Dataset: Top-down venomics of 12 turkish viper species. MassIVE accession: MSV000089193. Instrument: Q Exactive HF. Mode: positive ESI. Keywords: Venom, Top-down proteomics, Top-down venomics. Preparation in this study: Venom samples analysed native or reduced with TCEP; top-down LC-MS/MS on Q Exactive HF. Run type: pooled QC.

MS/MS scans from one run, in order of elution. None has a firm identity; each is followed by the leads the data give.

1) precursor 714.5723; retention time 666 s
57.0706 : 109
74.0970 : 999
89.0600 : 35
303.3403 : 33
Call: By mass alone: 74.0970 C4H12N+, 57.0706 C4H9+. No formula scored well. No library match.

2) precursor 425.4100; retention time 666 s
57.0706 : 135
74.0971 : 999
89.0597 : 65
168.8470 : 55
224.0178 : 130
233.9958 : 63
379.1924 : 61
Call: Tentative formulas, best first: C26H53N2O2+ (60% of fragment height). The first would be C26H52N2O2 as [M+H]+. If C26H53N2O2+: peaks explained: 74.0971 C4H12N+, 57.0706 C4H9+. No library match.

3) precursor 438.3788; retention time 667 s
57.0704 : 37
74.0968 : 41
89.0602 : 999
133.0861 : 530
151.0964 : 48 "C6H15O4+"
177.1124 : 63
195.1223 : 43 "C8H19O5+"
220.0333 : 32
239.1490 : 234 "C10H23O6+"
Call: Likely formula C23H48O6 ([M+NH4]+, ion C23H52NO6+). Class: Organooxygen compounds. Confidence 0.88.
Possible structures for C23H48O6 [M+NH4]+ (probability): 2-[2-[2-[2-(2-tridecoxyethoxy)ethoxy]ethoxy]ethoxy]ethanol, CCCCCCCCCCCCCOCCOCCOCCOCCOCCO 0.20; CCCCCCCCCCCC(C)OCCOCCOCCOCCOCCO (in silico) 0.11; none of these 0.69

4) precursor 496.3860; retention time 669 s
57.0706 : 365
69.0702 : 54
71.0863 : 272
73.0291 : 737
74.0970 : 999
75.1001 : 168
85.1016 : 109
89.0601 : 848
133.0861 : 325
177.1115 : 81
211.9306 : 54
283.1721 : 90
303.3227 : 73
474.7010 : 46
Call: By mass alone: 89.0601 C4H9O2+, 85.1016 C6H13+, 74.0970 C4H12N+, 73.0291 C3H5O2+, 71.0863 C5H11+, 69.0702 C5H9+, 57.0706 C4H9+. No formula scored well. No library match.

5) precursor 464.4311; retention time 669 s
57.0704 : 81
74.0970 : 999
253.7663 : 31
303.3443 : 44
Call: By mass alone: 74.0970 C4H12N+, 57.0704 C4H9+. No formula scored well. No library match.

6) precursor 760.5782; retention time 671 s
74.0967 : 54
87.0443 : 98 "C4H7O2+"
89.0602 : 999 "C4H9O2+"
131.0707 : 40
133.0861 : 545 "C6H13O3+"
177.1121 : 139 "C8H17O4+"
218.1152 : 122
Call: Tentatively CCCCCCCCCCCCCCOCCOCCOCCOCCOCCOCCOCCOCCOCCOCCOCCOCCO or a related isomer (C38H78O13, [M+NH4]+). Class: Organooxygen compounds. Confidence 0.64.
Possible structures for C38H78O13 [M+NH4]+ (probability): CCCCCCCCCCCCCCOCCOCCOCCOCCOCCOCCOCCOCCOCCOCCOCCOCCO 0.64; none of these 0.36

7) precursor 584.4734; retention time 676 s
87.0445 : 36
89.0602 : 999 "C4H9O2+"
133.0861 : 514 "C6H13O3+"
177.1123 : 113 "C8H17O4+"
216.8442 : 56
371.2286 : 36
Call: Tentatively CCCCCCCCCCCCCCOCCOCCOCCOCCOCCOCCOCCOCCO or a related isomer (C30H62O9, [M+NH4]+). Class: Organooxygen compounds. Confidence 0.60.
Possible structures for C30H62O9 [M+NH4]+ (probability): CCCCCCCCCCCCCCOCCOCCOCCOCCOCCOCCOCCOCCO 0.60; none of these 0.40

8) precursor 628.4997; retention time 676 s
87.0444 : 55 "C4H7O2+"
89.0602 : 999 "C4H9O2+"
133.0860 : 478 "C6H13O3+"
177.1122 : 116 "C8H17O4+"
Call: Tentatively CCCCCCCCCCCCCCOCCOCCOCCOCCOCCOCCOCCOCCOCCO or a related isomer (C32H66O10, [M+NH4]+). Class: Organooxygen compounds. Confidence 0.66.
Possible structures for C32H66O10 [M+NH4]+ (probability): CCCCCCCCCCCCCCOCCOCCOCCOCCOCCOCCOCCOCCOCCO 0.66; none of these 0.34

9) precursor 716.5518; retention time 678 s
87.0446 : 114 "C4H7O2+"
89.0602 : 999 "C4H9O2+"
133.0860 : 474 "C6H13O3+"
177.1121 : 133 "C8H17O4+"
Call: Likely formula C36H74O12 ([M+NH4]+, ion C36H78NO12+). Class: Organooxygen compounds. Confidence 0.75.
Possible structures for C36H74O12 [M+NH4]+ (probability): CCCCCCCCCCCCCCOCCOCCOCCOCCOCCOCCOCCOCCOCCOCCOCCO 0.46; none of these 0.54

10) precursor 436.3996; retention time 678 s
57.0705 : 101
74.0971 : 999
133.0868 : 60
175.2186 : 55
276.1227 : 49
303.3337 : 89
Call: By mass alone: 133.0868 C6H13O3+, 74.0971 C4H12N+, 57.0705 C4H9+. No formula scored well. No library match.

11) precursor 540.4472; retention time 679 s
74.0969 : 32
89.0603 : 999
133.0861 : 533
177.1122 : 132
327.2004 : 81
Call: Tentatively CCCCCCCCCCCCCCOCCOCCOCCOCCOCCOCCOCCO or a related isomer (C28H58O8, [M+NH4]+). Class: Organooxygen compounds. Confidence 0.60.
Possible structures for C28H58O8 [M+NH4]+ (probability): CCCCCCCCCCCCCCOCCOCCOCCOCCOCCOCCOCCO 0.60; none of these 0.40

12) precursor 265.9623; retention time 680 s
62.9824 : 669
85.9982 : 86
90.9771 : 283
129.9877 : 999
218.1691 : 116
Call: Reads as inorganic or metal-containing ion. Confidence 0.80.

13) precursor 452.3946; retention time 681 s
57.0705 : 43 "C4H9+"
71.0859 : 31
74.0968 : 119
89.0602 : 999
133.0860 : 545
151.0962 : 45 "C6H15O4+"
177.1121 : 54
239.1490 : 262 "C10H23O6+"
303.3237 : 52
Call: [M+NH4]+ of C24H50O6; probably CCCCCCCCCCCCCCOCCOCCOCCOCCOCCO or a near isomer. Class: Organooxygen compounds. Confidence 0.74.
Possible structures for C24H50O6 [M+NH4]+ (probability): CCCCCCCCCCCCCCOCCOCCOCCOCCOCCO 0.74; none of these 0.26

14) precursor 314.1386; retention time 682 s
216.9346 : 144
268.0969 : 999 "C16H14NO3+ loss of C2H6O"
286.1075 : 164 "C16H16NO4+ loss of C2H4"
Call: [M+H]+ of C18H19NO4; best candidate, uncertain: Coumarin 314, CCOC(=O)c1cc2cc3c4c(c2oc1=O)CCCN4CCC3. Class: Coumarins and derivatives. Confidence 0.55.
Possible structures for C18H19NO4 [M+H]+ (probability): Coumarin 314, CCOC(=O)c1cc2cc3c4c(c2oc1=O)CCCN4CCC3 0.55; none of these 0.45

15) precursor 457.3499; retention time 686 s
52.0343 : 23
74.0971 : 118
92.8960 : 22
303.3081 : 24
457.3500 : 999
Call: The ion is C24H50NaO6+. This ion alone may not settle the call.

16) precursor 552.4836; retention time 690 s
57.0706 : 105 "C4H9+"
74.0970 : 999
217.2083 : 111
217.2336 : 32
Call: Tentative composition C30H66NO7+. The call may need more than this one scan. Confidence 0.54.

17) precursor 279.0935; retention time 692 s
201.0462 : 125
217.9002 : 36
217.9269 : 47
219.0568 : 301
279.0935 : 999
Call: Triphenylphosphine oxide, O=P(c1ccccc1)(c1ccccc1)c1ccccc1; C18H15OP, [M+H]+. No standard was run.

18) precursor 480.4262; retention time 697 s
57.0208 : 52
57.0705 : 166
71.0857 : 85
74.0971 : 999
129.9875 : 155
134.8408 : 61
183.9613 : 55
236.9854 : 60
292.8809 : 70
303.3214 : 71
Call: By mass alone: 74.0971 C4H12N+, 71.0857 C5H11+, 57.0705 C4H9+. No formula scored well. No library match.

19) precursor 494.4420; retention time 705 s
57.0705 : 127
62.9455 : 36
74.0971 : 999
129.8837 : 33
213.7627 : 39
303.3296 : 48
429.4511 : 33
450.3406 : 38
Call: By mass alone: 74.0971 C4H12N+, 57.0705 C4H9+. No formula scored well. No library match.

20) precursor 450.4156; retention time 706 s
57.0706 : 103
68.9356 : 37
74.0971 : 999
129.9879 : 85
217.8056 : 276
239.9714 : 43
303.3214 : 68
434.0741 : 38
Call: By mass alone: 74.0971 C4H12N+, 57.0706 C4H9+. No formula scored well. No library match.

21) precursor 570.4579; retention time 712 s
50.0074 : 45
74.0970 : 57
83.1153 : 55
89.0603 : 999 "C4H9O2+"
133.0860 : 545 "C6H13O3+"
177.1114 : 154
196.0166 : 54
217.9167 : 272
303.3261 : 88
314.3862 : 48
371.2310 : 60
416.3080 : 50
536.2152 : 49
548.8125 : 49
Call: Tentative composition C29H64NO9+. Class: Organooxygen compounds. This scan alone may not settle the call. Confidence 0.82.
Possible structures for C29H60O9 [M+NH4]+ (probability): CCCCCCCCCCCCCOCCOCCOCCOCCOCCOCCOCCOCCO 0.14; none of these 0.86

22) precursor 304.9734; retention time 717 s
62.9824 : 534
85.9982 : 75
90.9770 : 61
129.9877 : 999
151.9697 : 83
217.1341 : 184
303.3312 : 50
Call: Reads as inorganic or metal-containing ion. Confidence 0.80.
